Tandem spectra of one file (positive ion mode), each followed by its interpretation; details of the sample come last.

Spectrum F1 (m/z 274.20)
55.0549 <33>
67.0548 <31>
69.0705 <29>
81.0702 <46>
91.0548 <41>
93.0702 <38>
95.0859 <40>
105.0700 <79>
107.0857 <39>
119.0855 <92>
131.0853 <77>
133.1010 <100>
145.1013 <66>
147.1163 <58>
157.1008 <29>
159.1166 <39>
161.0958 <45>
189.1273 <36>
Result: Small ions: 95.0859 C7H11+, 81.0702 C6H9+, 69.0705 C5H9+, 67.0548 C5H7+. Retention time: 192 s.

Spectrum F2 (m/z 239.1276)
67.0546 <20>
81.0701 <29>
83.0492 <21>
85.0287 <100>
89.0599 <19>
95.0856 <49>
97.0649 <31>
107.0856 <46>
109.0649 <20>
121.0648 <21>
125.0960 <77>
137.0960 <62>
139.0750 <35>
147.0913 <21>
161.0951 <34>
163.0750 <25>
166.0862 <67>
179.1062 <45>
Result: Small ions: 137.0960 C9H13O+, 125.0960 C8H13O+, 121.0648 C8H9O+, 109.0649 C7H9O+, 107.0856 C8H11+, 97.0649 C6H9O+, 95.0856 C7H11+, 89.0599 C4H9O2+, 85.0287 C4H5O2+, 83.0492 C5H7O+, 81.0701 C6H9+, 67.0546 C5H7+. Possible markers: 89.0599 (polyethylene glycol unit). Retention time: 174 s.

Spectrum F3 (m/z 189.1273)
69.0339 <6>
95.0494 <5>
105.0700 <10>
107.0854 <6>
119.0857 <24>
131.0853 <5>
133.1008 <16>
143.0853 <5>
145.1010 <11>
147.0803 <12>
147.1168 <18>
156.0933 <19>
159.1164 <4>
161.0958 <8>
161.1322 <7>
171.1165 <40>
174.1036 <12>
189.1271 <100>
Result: Small ions: 161.1322 C12H17+, 161.0958 C11H13O+, 147.1168 C11H15+, 147.0803 C10H11O+, 143.0853 C11H11+, 131.0853 C10H11+, 119.0857 C9H11+, 107.0854 C8H11+, 105.0700 C8H9+, 95.0494 C6H7O+, 69.0339 C4H5O+. Retention time: 213 s.

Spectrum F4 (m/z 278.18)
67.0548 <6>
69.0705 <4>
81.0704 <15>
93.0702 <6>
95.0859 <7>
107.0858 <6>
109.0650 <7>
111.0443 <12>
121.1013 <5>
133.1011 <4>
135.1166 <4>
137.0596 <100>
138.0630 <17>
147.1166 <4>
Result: Small ions: 67.0548 C5H7+. Retention time: 254 s.

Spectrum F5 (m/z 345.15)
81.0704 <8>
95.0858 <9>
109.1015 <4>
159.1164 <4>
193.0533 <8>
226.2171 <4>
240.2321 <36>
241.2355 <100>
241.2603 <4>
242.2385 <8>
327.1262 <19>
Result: Small ions: 95.0858 C7H11+, 81.0704 C6H9+. Retention time: 260 s.

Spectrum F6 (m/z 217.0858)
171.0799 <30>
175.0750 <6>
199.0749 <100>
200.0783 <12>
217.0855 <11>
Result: Unassigned. Retention time: 159 s.

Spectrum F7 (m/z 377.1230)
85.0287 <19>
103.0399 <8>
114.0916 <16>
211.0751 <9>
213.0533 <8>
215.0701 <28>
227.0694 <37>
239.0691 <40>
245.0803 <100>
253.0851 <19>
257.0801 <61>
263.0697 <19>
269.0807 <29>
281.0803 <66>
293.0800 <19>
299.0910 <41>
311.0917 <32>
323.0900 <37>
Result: Small ions: 114.0916 C6H12NO+, 85.0287 C4H5O2+. Retention time: 131 s.

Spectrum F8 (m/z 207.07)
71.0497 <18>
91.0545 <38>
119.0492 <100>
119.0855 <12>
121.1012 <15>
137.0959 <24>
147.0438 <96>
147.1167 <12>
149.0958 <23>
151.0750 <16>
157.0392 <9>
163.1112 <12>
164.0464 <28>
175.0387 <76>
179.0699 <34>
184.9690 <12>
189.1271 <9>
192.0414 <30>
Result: Small ions: 119.0855 C9H11+, 91.0545 C7H7+, 71.0497 C4H7O+. Possible markers: 91.0545 (benzyl or tropylium). Retention time: 183 s.

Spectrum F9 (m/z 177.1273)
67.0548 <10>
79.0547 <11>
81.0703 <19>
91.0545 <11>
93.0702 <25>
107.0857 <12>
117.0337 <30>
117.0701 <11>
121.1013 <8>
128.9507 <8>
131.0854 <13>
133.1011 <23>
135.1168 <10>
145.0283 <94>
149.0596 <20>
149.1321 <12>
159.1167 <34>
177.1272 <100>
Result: Small ions: 159.1167 C12H15+, 131.0854 C10H11+, 117.0701 C9H9+, 107.0857 C8H11+, 93.0702 C7H9+, 91.0545 C7H7+, 81.0703 C6H9+, 79.0547 C6H7+, 67.0548 C5H7+. Retention time: 216 s.

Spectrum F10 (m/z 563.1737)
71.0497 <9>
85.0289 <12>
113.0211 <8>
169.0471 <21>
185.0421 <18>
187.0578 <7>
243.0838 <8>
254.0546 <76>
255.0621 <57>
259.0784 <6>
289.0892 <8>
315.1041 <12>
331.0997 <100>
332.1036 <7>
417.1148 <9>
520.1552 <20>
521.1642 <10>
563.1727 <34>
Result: Small ions: 85.0289 C4H5O2+, 71.0497 C4H7O+. Retention time: 129 s.

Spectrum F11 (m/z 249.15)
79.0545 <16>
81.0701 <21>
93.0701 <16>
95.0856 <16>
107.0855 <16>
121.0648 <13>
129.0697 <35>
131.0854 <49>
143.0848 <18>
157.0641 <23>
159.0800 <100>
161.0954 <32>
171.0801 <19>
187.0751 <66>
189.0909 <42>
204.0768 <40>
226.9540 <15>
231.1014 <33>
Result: Small ions: 131.0854 C10H11+, 129.0697 C10H9+, 121.0648 C8H9O+, 107.0855 C8H11+, 95.0856 C7H11+, 93.0701 C7H9+, 81.0701 C6H9+, 79.0545 C6H7+. Retention time: 170 s.

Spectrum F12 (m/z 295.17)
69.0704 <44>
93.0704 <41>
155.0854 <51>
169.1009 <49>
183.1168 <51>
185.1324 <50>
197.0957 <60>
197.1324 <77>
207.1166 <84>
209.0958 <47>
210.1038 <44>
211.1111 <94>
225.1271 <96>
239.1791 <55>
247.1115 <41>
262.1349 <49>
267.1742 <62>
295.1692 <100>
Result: Small ions: 169.1009 C13H13+, 155.0854 C12H11+, 93.0704 C7H9+, 69.0704 C5H9+. Retention time: 208 s.

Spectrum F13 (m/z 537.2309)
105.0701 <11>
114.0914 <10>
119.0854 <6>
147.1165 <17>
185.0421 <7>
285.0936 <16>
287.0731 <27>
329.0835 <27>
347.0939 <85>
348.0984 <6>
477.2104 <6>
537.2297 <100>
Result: Small ions: 119.0854 C9H11+, 114.0914 C6H12NO+, 105.0701 C8H9+. Retention time: 161 s.

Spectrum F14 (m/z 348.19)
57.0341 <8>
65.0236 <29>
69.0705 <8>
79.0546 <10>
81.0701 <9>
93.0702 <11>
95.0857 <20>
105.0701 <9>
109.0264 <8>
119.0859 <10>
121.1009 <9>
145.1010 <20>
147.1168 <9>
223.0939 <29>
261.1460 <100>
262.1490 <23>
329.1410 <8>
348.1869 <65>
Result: Small ions: 147.1168 C11H15+, 119.0859 C9H11+, 105.0701 C8H9+, 95.0857 C7H11+, 93.0702 C7H9+, 81.0701 C6H9+, 79.0546 C6H7+, 69.0705 C5H9+, 57.0341 C3H5O+. Retention time: 246 s.

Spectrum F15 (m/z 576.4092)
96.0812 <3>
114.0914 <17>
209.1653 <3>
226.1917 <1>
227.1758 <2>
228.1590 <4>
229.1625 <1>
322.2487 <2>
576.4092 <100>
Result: Small ions: 114.0914 C6H12NO+, 96.0812 C6H10N+. Retention time: 153 s.

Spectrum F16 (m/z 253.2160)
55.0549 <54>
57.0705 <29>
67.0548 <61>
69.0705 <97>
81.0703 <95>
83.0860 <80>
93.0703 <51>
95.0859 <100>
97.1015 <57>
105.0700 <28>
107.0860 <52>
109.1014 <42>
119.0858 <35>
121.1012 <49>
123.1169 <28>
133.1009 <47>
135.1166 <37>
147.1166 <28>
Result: Small ions: 123.1169 C9H15+, 109.1014 C8H13+, 107.0860 C8H11+, 97.1015 C7H13+, 95.0859 C7H11+, 93.0703 C7H9+, 83.0860 C6H11+, 81.0703 C6H9+, 69.0705 C5H9+, 67.0548 C5H7+. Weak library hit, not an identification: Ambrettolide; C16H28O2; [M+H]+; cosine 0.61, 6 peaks. Retention time: 224 s.

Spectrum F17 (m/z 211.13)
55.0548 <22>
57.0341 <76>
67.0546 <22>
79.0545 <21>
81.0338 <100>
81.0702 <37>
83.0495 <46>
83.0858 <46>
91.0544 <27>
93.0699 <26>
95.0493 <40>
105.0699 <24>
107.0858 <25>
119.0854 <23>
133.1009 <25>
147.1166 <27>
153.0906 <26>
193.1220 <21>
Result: Small ions: 83.0858 C6H11+, 57.0341 C3H5O+, 55.0548 C4H7+. Retention time: 167 s.

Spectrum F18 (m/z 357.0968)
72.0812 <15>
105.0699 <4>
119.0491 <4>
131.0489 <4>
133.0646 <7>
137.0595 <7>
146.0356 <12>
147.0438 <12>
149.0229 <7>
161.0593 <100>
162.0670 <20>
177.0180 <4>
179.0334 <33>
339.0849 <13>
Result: Small ions: 133.0646 C9H9O+, 72.0812 C4H10N+. Retention time: 175 s.

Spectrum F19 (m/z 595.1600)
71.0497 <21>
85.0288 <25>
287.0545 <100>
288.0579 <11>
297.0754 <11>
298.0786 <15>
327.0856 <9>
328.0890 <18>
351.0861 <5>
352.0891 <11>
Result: Small ions: 85.0288 C4H5O2+, 71.0497 C4H7O+. Retention time: 125 s.

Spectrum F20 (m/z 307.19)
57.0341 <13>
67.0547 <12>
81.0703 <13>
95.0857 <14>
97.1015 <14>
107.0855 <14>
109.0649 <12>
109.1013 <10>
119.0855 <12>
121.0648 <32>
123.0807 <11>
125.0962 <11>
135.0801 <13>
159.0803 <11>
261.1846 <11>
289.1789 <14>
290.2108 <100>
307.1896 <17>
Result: Small ions: 159.0803 C11H11O+, 125.0962 C8H13O+, 123.0807 C8H11O+, 121.0648 C8H9O+, 119.0855 C9H11+, 109.1013 C8H13+, 109.0649 C7H9O+, 107.0855 C8H11+, 97.1015 C7H13+, 95.0857 C7H11+, 81.0703 C6H9+, 67.0547 C5H7+, 57.0341 C3H5O+. Retention time: 181 s.

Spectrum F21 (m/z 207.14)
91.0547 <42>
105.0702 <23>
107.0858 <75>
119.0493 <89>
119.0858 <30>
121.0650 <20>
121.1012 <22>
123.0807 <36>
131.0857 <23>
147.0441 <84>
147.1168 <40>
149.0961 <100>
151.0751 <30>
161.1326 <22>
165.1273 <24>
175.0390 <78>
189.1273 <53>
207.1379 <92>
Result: Small ions: 161.1326 C12H17+, 131.0857 C10H11+, 123.0807 C8H11O+, 121.0650 C8H9O+, 119.0858 C9H11+, 107.0858 C8H11+, 105.0702 C8H9+, 91.0547 C7H7+. Possible markers: 91.0547 (benzyl or tropylium). Retention time: 147 s.

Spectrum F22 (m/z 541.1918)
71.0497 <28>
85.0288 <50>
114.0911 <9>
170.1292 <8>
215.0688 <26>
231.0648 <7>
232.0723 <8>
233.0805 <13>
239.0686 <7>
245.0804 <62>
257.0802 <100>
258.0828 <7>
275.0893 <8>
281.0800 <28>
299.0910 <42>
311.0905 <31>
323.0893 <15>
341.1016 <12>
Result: Small ions: 170.1292 C8H16N3O+, 114.0911 C6H12NO+, 85.0288 C4H5O2+, 71.0497 C4H7O+. Retention time: 130 s.

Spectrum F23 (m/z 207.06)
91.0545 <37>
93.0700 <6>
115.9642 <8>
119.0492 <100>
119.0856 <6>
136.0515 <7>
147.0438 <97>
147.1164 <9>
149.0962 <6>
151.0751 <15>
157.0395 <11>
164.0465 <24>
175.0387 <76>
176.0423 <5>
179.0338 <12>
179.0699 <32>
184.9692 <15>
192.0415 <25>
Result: Small ions: 119.0856 C9H11+, 93.0700 C7H9+, 91.0545 C7H7+. Possible markers: 91.0545 (benzyl or tropylium). Retention time: 179 s.

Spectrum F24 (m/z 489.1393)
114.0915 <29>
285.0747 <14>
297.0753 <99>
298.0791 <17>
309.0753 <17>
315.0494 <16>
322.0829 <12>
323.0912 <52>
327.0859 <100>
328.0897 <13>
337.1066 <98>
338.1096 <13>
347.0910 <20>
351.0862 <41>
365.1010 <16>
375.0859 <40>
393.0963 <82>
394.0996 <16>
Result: Small ions: 114.0915 C6H12NO+. Retention time: 155 s.

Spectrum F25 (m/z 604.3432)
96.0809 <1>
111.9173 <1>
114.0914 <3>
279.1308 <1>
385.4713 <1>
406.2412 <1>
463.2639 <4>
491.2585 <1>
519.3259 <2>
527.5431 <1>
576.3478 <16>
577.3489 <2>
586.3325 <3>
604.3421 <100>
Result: Small ions: 114.0914 C6H12NO+. Retention time: 196 s.

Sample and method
Sample origin: Euphorbiaceae
Acquired on: Q-Exactive Plus
Study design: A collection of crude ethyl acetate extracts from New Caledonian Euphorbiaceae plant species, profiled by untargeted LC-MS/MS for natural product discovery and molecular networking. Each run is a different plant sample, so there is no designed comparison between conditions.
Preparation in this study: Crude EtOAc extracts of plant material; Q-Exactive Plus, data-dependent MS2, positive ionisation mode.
Extract: ethyl acetate
Method: Q-Exactive Plus, ddMS2, positive mode
Material: plant crude extract
Setting: New Caledonia
Project: New Caledonian Euphorbiaceae part1
